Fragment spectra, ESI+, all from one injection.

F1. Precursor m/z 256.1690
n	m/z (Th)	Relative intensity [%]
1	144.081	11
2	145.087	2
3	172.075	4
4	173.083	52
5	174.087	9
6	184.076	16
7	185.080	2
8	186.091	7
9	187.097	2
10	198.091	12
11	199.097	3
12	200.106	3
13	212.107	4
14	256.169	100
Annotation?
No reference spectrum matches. Tentative formulas, best first: C17H22NO+ (score 0.93, explains 75%). The first would be C17H21NO as [M+H]+. Assuming C17H22NO+: peaks explained: 212.107 C14H14NO+, 200.106 C13H14NO+, 198.091 C13H12NO+, 186.091 C12H12NO+, 184.076 C12H10NO+, 172.075 C11H10NO+, 144.081 C10H10N+. Retention time: 8.7 min.

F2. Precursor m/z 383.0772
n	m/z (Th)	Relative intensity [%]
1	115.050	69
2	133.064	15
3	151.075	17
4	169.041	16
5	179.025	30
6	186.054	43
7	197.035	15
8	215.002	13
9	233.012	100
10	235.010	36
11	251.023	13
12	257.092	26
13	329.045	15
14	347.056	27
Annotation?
Likely metal adduct ion. (p = 0.55). Retention time: 4.0 min.

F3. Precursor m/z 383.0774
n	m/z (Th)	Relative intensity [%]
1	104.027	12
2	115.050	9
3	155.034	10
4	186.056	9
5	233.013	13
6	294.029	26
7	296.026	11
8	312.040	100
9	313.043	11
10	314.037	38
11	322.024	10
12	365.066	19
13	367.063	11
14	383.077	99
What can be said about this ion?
[M+H]+ of C14H20Cl2N2O6; best candidate, uncertain: Bactobolin, CC(N)C(=O)NC1C2C(=C(O)CC(O)C2O)C(=O)OC1(C)C(Cl)Cl. Likely class: Benzopyrans. (p = 0.69). Retention time: 2.5 min.
Chance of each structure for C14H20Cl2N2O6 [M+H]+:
Bactobolin, CC(N)C(=O)NC1C2C(=C(O)CC(O)C2O)C(=O)OC1(C)C(Cl)Cl: 0.69
CC(N)C(=O)NC1C2C(=O)C(=O)C(O)C(O)C2COC1(C)C(Cl)Cl: 0.03
not listed: 0.28
Assigned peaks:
104.027 = C4H7ClN+
115.050 = C4H7N2O2+
155.034 = C7H7O4+
186.056 = C11H8NO2+
233.013 = C10H11Cl2O2+
294.029 = C11H14Cl2NO4+ (loss of C3H7NO2)
312.040 = C11H16Cl2NO5+ (loss of C3H5NO)
322.024 = C12H14Cl2NO5+ (loss of C2H7NO)
365.066 = C14H19Cl2N2O5+ (loss of H2O)
383.077 = C14H21Cl2N2O6+ precursor

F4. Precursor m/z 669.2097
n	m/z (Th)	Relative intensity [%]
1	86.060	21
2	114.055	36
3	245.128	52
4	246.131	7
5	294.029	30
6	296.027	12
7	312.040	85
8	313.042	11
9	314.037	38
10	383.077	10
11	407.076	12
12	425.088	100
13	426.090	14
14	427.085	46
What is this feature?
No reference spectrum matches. No formula scored well. Low-mass fragments fit 114.055 C5H8NO2+, 86.060 C4H8NO+. Retention time: 4.1 min.

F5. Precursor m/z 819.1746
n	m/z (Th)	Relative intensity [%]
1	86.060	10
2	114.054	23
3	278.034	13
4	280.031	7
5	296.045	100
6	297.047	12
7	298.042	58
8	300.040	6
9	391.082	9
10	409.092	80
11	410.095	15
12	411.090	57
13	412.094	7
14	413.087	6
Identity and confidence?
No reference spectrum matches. No formula scored well. Low-mass fragments fit 114.054 C5H8NO2+, 86.060 C4H8NO+. Retention time: 4.7 min.

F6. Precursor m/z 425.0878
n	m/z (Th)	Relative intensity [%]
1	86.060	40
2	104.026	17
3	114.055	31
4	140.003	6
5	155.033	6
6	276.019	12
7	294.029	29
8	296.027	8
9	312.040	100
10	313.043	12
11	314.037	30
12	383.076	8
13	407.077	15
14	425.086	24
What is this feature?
[M+H]+ of C16H22Cl2N2O7; best candidate, uncertain: CC(=O)NC(C)C(=O)NC1C2C(=C(O)CC(O)C2O)C(=O)OC1(C)C(Cl)Cl. (p = 0.57). Retention time: 3.4 min.
Chance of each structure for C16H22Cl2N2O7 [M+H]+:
CC(=O)NC(C)C(=O)NC1C2C(=C(O)CC(O)C2O)C(=O)OC1(C)C(Cl)Cl: 0.57
not listed: 0.43
Assigned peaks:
86.060 = C4H8NO+
104.026 = C4H7ClN+
114.055 = C5H8NO2+
140.003 = C4H8Cl2N+
155.033 = C7H7O4+
276.019 = C11H12Cl2NO3+
294.029 = C11H14Cl2NO4+
312.040 = C11H16Cl2NO5+
383.076 = C14H21Cl2N2O6+ (loss of C2H2O)
407.077 = C16H21Cl2N2O6+ (loss of H2O)
425.086 = C16H23Cl2N2O7+ precursor

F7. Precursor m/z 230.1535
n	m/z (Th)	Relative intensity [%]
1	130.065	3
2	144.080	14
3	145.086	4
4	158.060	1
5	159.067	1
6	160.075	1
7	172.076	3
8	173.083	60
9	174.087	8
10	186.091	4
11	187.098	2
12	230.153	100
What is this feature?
[M+H]+ of C15H19NO; best candidate, uncertain: 3-Methyl-2-pentyl-1H-quinolin-4-one, CCCCCc1[nH]c2ccccc2c(=O)c1C. Likely class: Quinolines and derivatives. (p = 0.62). Retention time: 7.2 min.
Chance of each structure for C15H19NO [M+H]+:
3-Methyl-2-pentyl-1H-quinolin-4-one, CCCCCc1[nH]c2ccccc2c(=O)c1C: 0.62
1-Methyl-2-pentyl-4(1H)-quinolinone, CCCCCc1cc(=O)c2ccccc2n1C: 0.04
2-methyl-3-pentyl-1H-quinolin-4-one, CCCCCc1c(C)[nH]c2ccccc2c1=O: 0.04
not listed: 0.30
Assigned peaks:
130.065 = C9H8N+
144.080 = C10H10N+ (loss of C5H10O)
172.076 = C11H10NO+ (loss of C4H10)
173.083 = C11H11NO+•
186.091 = C12H12NO+ (loss of C3H8)
230.153 = C15H20NO+ precursor

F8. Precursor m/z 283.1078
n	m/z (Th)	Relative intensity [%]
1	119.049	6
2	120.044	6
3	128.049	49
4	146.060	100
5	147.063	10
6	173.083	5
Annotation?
C16H15N2O3+; most likely C16H14N2O3 as [M+H]+. No structure assigned. (p = 0.87). Retention time: 7.0 min.
Assigned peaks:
119.049 = C8H7O+
120.044 = C7H6NO+
128.049 = C9H6N+
146.060 = C9H8NO+

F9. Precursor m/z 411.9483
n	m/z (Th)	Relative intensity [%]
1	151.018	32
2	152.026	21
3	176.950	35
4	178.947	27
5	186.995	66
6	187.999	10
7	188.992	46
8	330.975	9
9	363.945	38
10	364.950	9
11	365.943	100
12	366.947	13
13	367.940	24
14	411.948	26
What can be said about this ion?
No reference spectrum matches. No formula scored well. Precursor loses CH2O2 to 365.943, CH4S to 363.945. Retention time: 6.6 min.

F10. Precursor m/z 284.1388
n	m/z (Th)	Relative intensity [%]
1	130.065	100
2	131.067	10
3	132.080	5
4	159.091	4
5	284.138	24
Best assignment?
[M+H]+ of C16H17N3O2; probably cyclo(L-Trp-L-Pro), O=C1NC(Cc2c[nH]c3ccccc23)C(=O)N2CCCC12 or a near isomer. (p = 0.79). Retention time: 4.0 min.
Chance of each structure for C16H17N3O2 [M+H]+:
cyclo(L-Trp-L-Pro), O=C1NC(Cc2c[nH]c3ccccc23)C(=O)N2CCCC12: 0.79
not listed: 0.21
Assigned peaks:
130.065 = C9H8N+
132.080 = C9H10N+
159.091 = C10H11N2+
284.138 = C16H18N3O2+ precursor

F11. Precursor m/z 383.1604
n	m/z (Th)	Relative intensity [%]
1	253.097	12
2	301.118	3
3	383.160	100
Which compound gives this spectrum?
C16H28N2NaO5S+; most likely C16H28N2O5S as [M+Na]+. No structure assigned. Likely class: Fatty Acyls. This ion alone may not settle the call. (p = 0.89). Retention time: 5.6 min.
Assigned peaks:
253.097 = C10H18N2NaO2S+
301.118 = C11H22N2NaO4S+ (loss of C5H6O)
383.160 = C16H28N2NaO5S+ precursor

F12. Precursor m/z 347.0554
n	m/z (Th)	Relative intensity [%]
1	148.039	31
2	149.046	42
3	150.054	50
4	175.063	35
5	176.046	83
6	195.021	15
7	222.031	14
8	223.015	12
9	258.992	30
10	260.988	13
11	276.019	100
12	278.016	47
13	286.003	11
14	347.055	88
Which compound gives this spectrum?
C14H17Cl2N2O4+; most likely C14H16Cl2N2O4 as [M+H]+. No structure assigned. (p = 0.78). Retention time: 5.1 min.
Chance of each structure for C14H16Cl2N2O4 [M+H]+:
CC(N)C(=O)NC1c2cccc(O)c2C(=O)OC1(C)C(Cl)Cl: 0.12
not listed: 0.88
Assigned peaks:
148.039 = C8H6NO2+
149.046 = C8H7NO2+•
150.054 = C8H8NO2+
175.063 = C7H12ClN2O+
176.046 = C7H11ClNO2+
195.021 = C10H8ClO2+
222.031 = C11H9ClNO2+
223.015 = C11H8ClO3+
258.992 = C11H9Cl2O3+ (loss of C3H8N2O)
276.019 = C11H12Cl2NO3+ (loss of C3H5NO)
286.003 = C12H10Cl2NO3+ (loss of C2H7NO)
347.055 = C14H17Cl2N2O4+ precursor

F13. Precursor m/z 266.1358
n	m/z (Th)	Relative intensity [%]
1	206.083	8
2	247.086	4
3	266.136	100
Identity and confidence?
Ion formula C12H21NNaO4+; adduct and structure open. This ion alone may not settle the call. Retention time: 4.9 min.

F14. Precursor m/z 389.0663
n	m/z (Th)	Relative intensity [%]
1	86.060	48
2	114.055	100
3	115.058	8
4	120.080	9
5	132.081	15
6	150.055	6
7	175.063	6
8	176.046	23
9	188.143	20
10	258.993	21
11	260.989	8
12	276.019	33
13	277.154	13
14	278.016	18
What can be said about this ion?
C16H19Cl2N2O5+; most likely C16H18Cl2N2O5 as [M+H]+. No structure assigned. (p = 0.78). Retention time: 6.6 min.
Assigned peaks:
86.060 = C4H8NO+
114.055 = C5H8NO2+
120.080 = C8H10N+
132.081 = C9H10N+
150.055 = C8H8NO2+
175.063 = C7H12ClN2O+
176.046 = C7H11ClNO2+
188.143 = C13H18N+
258.993 = C11H9Cl2O3+
276.019 = C11H12Cl2NO3+

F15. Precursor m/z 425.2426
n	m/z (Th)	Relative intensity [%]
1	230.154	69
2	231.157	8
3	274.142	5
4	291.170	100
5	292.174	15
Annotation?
Ion formula probably C25H33N2O4+. (p = 0.60). Retention time: 7.5 min.
Assigned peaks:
230.154 = C15H20NO+
291.170 = C16H23N2O3+

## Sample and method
Organism or sample type: Burkholderia
Instrument: impact
Sample: strain: Burkholderia multivorans CF-1; extract: ethyl acetate; time: 48 h; medium: LB
Study: Burkholderia trimethoprim LB
